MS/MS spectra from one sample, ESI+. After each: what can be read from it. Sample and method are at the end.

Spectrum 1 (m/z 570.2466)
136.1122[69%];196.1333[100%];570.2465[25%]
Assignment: By mass alone: 136.1122 C9H14N+. Tentative formulas, best first: C27H41NO10P+ 0.36; C32H37NNaO7+ 0.09. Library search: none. Retention time: 400 s.

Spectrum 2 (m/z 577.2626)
93.0700[3%] C7H9+;95.0494[3%] C6H7O+;95.0859[2%] C7H11+;109.0651[3%] C7H9O+;119.0861[3%] C9H11+;123.0805[2%] C8H11O+;149.0962[2%] C10H13O+;152.1439[3%];161.0958[2%] C11H13O+;171.0807[2%] C12H11O+;177.0913[2%] C11H13O2+;195.0637[3%] C8H12NaO4+;197.1349[2%];277.1052[11%] C13H18NaO5+;327.1577[3%] C18H24NaO4+;345.1679[4%] C18H26NaO5+;473.2497[8%] C25H38NaO7+;517.2440[4%] C28H37O9+;545.3314[11%];547.1135[2%];559.2521[3%] C28H40NaO10+;577.2624[100%] C28H42NaO11+ (precursor)
Assignment: Tentative composition C28H42NaO11+. Confidence 0.81. Retention time: 400 s.

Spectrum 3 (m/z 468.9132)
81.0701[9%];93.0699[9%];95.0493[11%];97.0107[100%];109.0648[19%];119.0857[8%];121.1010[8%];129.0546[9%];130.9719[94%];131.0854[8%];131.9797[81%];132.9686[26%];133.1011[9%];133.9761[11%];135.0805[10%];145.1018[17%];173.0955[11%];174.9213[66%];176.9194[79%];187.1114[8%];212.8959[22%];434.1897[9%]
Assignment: By mass alone: 131.0854 C10H11+, 129.0546 C6H9O3+, 119.0857 C9H11+, 109.0648 C7H9O+, 95.0493 C6H7O+, 93.0699 C7H9+, 81.0701 C6H9+. Formula: undetermined. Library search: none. Retention time: 405 s.

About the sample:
Source given for the study: environmental samples
Acquired on: Q Exactive
Extract: solid phase extraction (PPL), methanol
Method: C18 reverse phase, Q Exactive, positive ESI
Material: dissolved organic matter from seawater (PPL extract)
Dataset: Lab ETNP 2017 and 2018
Keywords: DOM, marine metabolomes
Repository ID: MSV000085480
